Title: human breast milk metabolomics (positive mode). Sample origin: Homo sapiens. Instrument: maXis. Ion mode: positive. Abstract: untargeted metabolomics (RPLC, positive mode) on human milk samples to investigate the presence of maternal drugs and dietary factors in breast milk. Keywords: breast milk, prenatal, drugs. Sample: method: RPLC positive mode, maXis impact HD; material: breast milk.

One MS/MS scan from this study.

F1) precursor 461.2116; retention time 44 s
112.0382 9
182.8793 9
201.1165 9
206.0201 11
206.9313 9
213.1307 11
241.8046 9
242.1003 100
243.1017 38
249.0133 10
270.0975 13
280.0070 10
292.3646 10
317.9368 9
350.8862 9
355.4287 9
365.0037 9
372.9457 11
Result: [2M+Na]+ of C9H17NO5; best candidate, uncertain: pantothenic acid, CC(C)(CO)C(O)C(=O)NCCC(=O)O. Another ion of the same compound would help confirm this. Confidence 0.52.
Peak assignments: 242.1003 C9H17NNaO5+; 270.0975 C10H17NNaO6+ (C8H17NO4 lost)
